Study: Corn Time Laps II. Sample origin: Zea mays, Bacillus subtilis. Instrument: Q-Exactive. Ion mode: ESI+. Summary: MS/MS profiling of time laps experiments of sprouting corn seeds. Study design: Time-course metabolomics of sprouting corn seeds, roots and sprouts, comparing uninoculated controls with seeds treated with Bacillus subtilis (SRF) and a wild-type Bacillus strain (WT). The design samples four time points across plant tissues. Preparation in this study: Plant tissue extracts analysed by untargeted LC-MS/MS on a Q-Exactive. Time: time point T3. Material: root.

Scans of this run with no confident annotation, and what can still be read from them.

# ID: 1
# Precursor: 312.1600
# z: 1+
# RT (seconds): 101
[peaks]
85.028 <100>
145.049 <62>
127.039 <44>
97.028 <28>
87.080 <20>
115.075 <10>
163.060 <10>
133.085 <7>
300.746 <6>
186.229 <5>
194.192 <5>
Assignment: Fragments with one fitting formula: 97.028 C5H5O2+, 85.028 C4H5O2+.

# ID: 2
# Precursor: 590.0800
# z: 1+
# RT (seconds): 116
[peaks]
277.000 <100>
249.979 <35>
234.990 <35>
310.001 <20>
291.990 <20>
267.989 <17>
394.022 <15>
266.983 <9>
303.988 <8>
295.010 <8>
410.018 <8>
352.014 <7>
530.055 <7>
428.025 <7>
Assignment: Ranked ion formulas (unconfirmed): C17H26N3O16P2+ (100% of fragment height).

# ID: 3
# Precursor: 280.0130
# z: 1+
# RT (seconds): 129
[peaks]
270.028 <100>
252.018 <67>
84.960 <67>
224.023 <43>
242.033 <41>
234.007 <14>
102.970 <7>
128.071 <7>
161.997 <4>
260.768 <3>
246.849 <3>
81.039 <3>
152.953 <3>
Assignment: Reads as calcium adduct ion (CaC10H10NO6+). Confidence 0.71.

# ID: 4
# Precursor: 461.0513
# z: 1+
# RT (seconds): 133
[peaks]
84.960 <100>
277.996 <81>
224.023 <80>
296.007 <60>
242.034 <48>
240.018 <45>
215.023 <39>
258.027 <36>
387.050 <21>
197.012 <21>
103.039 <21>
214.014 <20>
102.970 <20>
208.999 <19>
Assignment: Mass differences fit C2H2O3 to 387.050. Fragments with one fitting formula: 103.039 C4H7O3+.

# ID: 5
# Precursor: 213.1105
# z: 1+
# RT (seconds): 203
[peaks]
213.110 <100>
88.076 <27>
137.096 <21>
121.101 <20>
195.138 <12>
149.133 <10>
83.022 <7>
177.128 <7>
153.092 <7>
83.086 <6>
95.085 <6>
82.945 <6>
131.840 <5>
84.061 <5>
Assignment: Fragments with one fitting formula: 121.101 C9H13+, 95.085 C7H11+, 88.076 C4H10NO+, 83.086 C6H11+.

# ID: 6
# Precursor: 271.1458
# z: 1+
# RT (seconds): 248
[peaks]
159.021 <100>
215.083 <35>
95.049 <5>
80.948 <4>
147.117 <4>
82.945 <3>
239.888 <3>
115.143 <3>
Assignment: Mass differences fit C4H8 to 215.083. Likely formula C14H23O3P ([M+H]+, ion C14H24O3P+). Likely class: Benzene and substituted derivatives. Confidence 0.86.
Structure candidates for C14H23O3P [M+H]+, most likely first: (2,4-ditert-butylphenyl) dihydrogen phosphite, CC(C)(C)c1ccc(OP(O)O)c(C(C)(C)C)c1 0.36; none of these 0.64

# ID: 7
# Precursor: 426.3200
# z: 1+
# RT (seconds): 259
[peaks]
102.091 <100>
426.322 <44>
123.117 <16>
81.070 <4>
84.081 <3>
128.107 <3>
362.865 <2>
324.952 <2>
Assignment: Likely formula C24H43NO5 ([M+H]+, ion C24H44NO5+). Confidence 0.77.

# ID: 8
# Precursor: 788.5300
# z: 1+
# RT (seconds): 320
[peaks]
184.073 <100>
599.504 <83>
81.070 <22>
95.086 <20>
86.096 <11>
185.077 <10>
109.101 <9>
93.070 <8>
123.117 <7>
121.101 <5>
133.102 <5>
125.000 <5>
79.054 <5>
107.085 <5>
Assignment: Fragments with one fitting formula: 133.102 C10H13+, 123.117 C9H15+, 121.101 C9H13+, 109.101 C8H13+, 95.086 C7H11+, 93.070 C7H9+, 86.096 C5H12N+, 81.070 C6H9+.
